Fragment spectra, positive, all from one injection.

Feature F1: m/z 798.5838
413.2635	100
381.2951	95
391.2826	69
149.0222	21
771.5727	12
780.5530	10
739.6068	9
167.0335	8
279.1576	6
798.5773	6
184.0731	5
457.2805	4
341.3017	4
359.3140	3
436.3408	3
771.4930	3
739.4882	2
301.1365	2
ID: Tentative composition C48H80NO8+. Another ion of the same compound would help confirm this. Some main peaks are unassigned, so the spectrum may be mixed. Observed at 224 s.

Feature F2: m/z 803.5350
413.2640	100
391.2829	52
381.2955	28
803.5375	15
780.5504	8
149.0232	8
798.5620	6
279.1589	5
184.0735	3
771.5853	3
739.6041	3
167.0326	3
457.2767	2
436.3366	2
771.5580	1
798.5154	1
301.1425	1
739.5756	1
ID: Tentative composition C48H76NaO8+. Likely class: Benzene and substituted derivatives. Observed at 225 s.
Peak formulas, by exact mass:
149.0232 C8H5O3+
279.1589 C16H23O4+
381.2955 C21H42NaO4+
413.2640 C24H38NaO4+
803.5375 C48H76NaO8+ (precursor)

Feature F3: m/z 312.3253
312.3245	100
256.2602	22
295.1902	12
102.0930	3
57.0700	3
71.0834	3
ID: Ion formula C20H42NO+; adduct and structure open. Observed at 225 s.

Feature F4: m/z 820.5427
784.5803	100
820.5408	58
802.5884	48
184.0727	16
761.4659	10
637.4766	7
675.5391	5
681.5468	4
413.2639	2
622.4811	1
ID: Tentative composition C44H80NNaO9P+. This scan alone may not settle the call. Some main peaks are unassigned, so the spectrum may be mixed. Observed at 315 s.

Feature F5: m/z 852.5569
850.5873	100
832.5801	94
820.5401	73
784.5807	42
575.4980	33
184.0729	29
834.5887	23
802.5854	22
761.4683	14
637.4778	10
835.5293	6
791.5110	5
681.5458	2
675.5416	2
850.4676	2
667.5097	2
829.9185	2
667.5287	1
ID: Tentative composition C43H83NO13P+. Some main peaks are unassigned, so the spectrum may be mixed. Observed at 316 s.

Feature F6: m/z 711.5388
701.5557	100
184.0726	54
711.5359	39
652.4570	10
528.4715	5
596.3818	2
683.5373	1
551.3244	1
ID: Tentative composition C40H76N2O6P+. Some main peaks are unassigned, so the spectrum may be mixed. Observed at 340 s.

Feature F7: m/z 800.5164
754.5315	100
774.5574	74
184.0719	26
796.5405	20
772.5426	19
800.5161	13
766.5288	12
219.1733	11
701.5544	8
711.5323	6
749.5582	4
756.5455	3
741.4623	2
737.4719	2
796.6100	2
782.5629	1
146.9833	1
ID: Ion formula C44H76NNaO8P+; adduct and structure open. Another ion of the same compound would help confirm this. Observed at 341 s.

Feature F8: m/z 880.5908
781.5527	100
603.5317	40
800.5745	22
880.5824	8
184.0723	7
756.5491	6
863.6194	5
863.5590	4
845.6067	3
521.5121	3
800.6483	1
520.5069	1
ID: Tentative composition C45H87NO13P+. This scan alone may not settle the call. Observed at 354 s.

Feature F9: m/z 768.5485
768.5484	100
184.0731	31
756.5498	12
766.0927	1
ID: Ion C43H79NO8P+, likely [M+H]+ of C43H78NO8P; structure open. Likely class: Glycerophospholipids. Observed at 364 s.
Peak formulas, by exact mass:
184.0731 C5H15NO4P+
768.5484 C43H79NO8P+ (precursor)

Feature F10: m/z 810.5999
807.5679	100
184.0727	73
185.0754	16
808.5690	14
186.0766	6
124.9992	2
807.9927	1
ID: Tentative composition C42H86N2O10P+. What was isolated is the M+1 isotope of that ion. Observed at 376 s.

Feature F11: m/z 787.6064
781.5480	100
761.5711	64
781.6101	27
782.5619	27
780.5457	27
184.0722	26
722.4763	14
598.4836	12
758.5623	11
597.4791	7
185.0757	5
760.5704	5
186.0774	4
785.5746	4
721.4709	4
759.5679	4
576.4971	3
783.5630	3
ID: Tentative composition C47H84N2O5P+. Another ion of the same compound would help confirm this. Some main peaks are unassigned, so the spectrum may be mixed. Observed at 385 s.

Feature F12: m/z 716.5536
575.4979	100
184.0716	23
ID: Ion formula C40H79NO7P+; adduct and structure open. This scan alone may not settle the call. Observed at 398 s.

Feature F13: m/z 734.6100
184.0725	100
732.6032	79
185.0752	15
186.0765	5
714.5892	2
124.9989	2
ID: Tentative composition C40H85N3O6P+. Another ion of the same compound would help confirm this. Observed at 399 s.
Peak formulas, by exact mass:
184.0725 C5H15NO4P+

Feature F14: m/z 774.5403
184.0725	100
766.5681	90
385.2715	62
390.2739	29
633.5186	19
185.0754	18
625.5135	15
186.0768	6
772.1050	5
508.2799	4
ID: Tentative composition C45H77NO7P+. Likely class: Glycerophospholipids. Observed at 405 s.
Peak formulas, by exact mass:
184.0725 C5H15NO4P+
390.2739 C24H38O4+•
508.2799 C27H43NO6P+

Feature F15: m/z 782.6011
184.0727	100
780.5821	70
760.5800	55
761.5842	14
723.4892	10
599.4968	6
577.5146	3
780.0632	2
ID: Tentative composition C45H85NO7P+. Observed at 422 s.

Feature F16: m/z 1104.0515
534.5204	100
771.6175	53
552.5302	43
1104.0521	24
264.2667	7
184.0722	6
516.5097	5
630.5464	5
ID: Tentative composition C70H139N2O6+. This scan alone may not settle the call. Some main peaks are unassigned, so the spectrum may be mixed. Observed at 433 s.

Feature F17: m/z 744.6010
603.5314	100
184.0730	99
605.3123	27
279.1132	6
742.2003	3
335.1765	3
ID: Formula candidates: C46H83NO4P+ (77% of fragment height). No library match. Observed at 437 s.

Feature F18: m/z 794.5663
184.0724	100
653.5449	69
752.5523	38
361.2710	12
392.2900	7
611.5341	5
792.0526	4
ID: Tentative composition C45H81NO8P+. Observed at 440 s.

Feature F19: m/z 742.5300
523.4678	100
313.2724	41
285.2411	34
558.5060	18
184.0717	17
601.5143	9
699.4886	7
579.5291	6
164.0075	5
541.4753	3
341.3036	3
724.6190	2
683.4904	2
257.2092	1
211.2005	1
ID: Formula candidates: C39H78NNaO8P+ (89% of fragment height). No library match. Observed at 445 s.

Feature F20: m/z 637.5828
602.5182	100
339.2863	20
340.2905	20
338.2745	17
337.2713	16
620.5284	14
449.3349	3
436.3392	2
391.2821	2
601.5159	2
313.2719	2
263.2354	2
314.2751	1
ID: Tentative composition C39H77N2O4+. Observed at 469 s.

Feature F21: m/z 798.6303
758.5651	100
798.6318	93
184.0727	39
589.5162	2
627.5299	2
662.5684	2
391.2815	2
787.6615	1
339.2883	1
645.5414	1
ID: Tentative composition C46H89NO7P+. Observed at 474 s.

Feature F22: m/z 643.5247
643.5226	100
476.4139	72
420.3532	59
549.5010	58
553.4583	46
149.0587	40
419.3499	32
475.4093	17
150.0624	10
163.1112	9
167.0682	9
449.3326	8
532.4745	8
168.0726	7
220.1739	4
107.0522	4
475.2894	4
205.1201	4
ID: Tentative composition C39H72NaO5+. Likely class: Glycerolipids. This scan alone may not settle the call. Observed at 496 s.
Peak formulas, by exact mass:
149.0587 C9H9O2+
163.1112 C11H15O+
167.0682 C7H12NaO3+
205.1201 C11H18NaO2+
475.4093 C29H56NaO3+ (C10H16O2 lost)
643.5226 C39H72NaO5+ (precursor)

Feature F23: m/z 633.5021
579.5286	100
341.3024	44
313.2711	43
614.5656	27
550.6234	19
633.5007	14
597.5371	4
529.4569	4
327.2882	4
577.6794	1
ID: Tentative composition C37H70NaO6+. Some main peaks are unassigned, so the spectrum may be mixed. Observed at 504 s.

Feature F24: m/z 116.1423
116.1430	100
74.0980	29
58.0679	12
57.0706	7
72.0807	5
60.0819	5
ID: Tentative composition C7H18N+. This spectrum alone may not be enough to confirm it. Observed at 508 s.

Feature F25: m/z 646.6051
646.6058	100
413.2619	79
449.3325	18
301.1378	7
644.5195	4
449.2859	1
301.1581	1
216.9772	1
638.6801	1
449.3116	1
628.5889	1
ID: Ion formula C40H81NNaO3+; adduct and structure open. Another ion of the same compound would help confirm this. Observed at 519 s.

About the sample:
Sample origin: Homo sapiens
Material: plasma
Study: Metabolomics Workbench ST000668 - GNPS - Diet manipulation on the lipidome
Tags: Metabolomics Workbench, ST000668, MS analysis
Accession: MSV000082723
